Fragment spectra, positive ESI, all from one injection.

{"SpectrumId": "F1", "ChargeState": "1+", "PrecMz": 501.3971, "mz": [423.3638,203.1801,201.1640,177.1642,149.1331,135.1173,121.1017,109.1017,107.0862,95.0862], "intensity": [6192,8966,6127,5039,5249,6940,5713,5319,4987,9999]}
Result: By mass alone: 149.1331 C11H17+, 109.1017 C8H13+, 107.0862 C8H11+, 95.0862 C7H11+. Retention 458 s.

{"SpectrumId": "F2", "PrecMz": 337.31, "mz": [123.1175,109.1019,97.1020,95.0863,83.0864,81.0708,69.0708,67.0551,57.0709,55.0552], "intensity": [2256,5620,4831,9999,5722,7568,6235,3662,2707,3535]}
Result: By mass alone: 123.1175 C9H15+, 109.1019 C8H13+, 97.1020 C7H13+, 95.0863 C7H11+, 83.0864 C6H11+. Retention 459 s.

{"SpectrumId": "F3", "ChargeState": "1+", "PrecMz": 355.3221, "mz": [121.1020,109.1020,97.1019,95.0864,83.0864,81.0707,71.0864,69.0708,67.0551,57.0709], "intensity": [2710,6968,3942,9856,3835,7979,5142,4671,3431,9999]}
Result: By mass alone: 109.1020 C8H13+, 97.1019 C7H13+, 95.0864 C7H11+, 81.0707 C6H9+, 71.0864 C5H11+. Retention 459 s.

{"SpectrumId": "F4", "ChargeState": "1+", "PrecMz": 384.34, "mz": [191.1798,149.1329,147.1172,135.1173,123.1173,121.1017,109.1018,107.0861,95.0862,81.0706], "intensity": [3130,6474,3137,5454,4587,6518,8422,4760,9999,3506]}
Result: By mass alone: 149.1329 C11H17+, 147.1172 C11H15+, 123.1173 C9H15+, 109.1018 C8H13+, 107.0861 C8H11+, 95.0862 C7H11+, 81.0706 C6H9+. Retention 460 s.

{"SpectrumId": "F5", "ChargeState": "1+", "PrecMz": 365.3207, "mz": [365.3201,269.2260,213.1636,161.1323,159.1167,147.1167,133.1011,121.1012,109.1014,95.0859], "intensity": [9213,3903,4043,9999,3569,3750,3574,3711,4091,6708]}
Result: By mass alone: 161.1323 C12H17+, 159.1167 C12H15+, 147.1167 C11H15+, 109.1014 C8H13+, 95.0859 C7H11+. Retention 460 s.

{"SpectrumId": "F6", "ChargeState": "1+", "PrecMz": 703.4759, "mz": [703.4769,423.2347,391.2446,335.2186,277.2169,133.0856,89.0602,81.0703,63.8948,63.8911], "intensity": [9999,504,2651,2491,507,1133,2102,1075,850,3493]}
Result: By mass alone: 89.0602 C4H9O2+, 81.0703 C6H9+. Commonly read as 89.0602 (polyethylene glycol unit), though other structures fit. Retention 461 s.

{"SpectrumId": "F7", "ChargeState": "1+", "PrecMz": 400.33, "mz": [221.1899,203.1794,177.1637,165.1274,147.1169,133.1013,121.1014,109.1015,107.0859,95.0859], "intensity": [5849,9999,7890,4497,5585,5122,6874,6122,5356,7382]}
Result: By mass alone: 147.1169 C11H15+, 109.1015 C8H13+, 107.0859 C8H11+, 95.0859 C7H11+. Retention 462 s.

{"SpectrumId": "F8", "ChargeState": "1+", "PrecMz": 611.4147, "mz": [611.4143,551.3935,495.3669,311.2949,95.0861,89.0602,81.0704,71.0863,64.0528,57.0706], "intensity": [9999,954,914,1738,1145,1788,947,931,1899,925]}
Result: By mass alone: 95.0861 C7H11+, 89.0602 C4H9O2+, 81.0704 C6H9+, 71.0863 C5H11+, 57.0706 C4H9+. Commonly read as 89.0602 (polyethylene glycol unit), though other structures fit. Retention 462 s.

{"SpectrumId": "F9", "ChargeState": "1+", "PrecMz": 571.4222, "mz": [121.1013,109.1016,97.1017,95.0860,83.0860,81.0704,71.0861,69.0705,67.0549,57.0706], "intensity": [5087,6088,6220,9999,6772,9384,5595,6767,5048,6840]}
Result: By mass alone: 109.1016 C8H13+, 97.1017 C7H13+, 95.0860 C7H11+, 83.0860 C6H11+, 81.0704 C6H9+, 71.0861 C5H11+, 69.0705 C5H9+, 67.0549 C5H7+, 57.0706 C4H9+. Retention 463 s.

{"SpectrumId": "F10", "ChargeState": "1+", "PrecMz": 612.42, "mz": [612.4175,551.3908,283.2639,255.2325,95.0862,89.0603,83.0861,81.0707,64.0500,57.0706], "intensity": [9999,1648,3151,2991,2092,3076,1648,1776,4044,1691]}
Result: By mass alone: 95.0862 C7H11+, 89.0603 C4H9O2+, 83.0861 C6H11+, 81.0707 C6H9+, 57.0706 C4H9+. Commonly read as 89.0603 (polyethylene glycol unit), though other structures fit. Retention 463 s.

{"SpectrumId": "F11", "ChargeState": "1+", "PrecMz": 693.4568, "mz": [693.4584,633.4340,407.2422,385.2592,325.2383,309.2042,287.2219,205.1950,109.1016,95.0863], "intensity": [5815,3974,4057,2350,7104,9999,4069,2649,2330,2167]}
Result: By mass alone: 109.1016 C8H13+, 95.0863 C7H11+. Retention 464 s.

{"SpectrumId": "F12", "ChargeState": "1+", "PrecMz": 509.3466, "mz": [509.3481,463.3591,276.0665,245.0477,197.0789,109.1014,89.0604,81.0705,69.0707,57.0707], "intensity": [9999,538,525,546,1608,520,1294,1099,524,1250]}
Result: By mass alone: 109.1014 C8H13+, 89.0604 C4H9O2+, 81.0705 C6H9+, 69.0707 C5H9+, 57.0707 C4H9+. Commonly read as 89.0604 (polyethylene glycol unit), though other structures fit. Retention 464 s.

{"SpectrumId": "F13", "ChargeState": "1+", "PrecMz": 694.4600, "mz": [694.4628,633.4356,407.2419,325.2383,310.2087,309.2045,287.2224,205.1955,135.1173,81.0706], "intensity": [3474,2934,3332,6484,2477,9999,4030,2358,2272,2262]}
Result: By mass alone: 81.0706 C6H9+. Retention 465 s.

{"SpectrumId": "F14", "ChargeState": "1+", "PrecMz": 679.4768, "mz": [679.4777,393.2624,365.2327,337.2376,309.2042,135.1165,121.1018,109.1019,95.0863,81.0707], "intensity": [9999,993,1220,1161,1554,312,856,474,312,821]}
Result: By mass alone: 109.1019 C8H13+, 95.0863 C7H11+, 81.0707 C6H9+. Retention 465 s.

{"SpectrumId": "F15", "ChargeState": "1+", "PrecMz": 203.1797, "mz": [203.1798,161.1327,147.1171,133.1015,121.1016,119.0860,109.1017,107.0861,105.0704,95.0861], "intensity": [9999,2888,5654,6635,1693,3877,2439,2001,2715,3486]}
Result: By mass alone: 161.1327 C12H17+, 147.1171 C11H15+, 119.0860 C9H11+, 109.1017 C8H13+, 107.0861 C8H11+, 105.0704 C8H9+, 95.0861 C7H11+. Retention 467 s.

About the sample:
Organism or sample type: Euphorbiaceae
Instrument: Q-Exactive Plus
Preparation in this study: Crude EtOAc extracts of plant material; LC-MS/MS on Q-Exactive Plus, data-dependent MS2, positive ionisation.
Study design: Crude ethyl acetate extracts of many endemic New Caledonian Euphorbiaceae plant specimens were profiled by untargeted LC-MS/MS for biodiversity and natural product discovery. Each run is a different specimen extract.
Run details: setting: New Caledonia; method: Q-Exactive Plus, ddMS2, positive mode; material: plant crude extract; extract: ethyl acetate
Data set: New Caledonian Euphorbiaceae part2
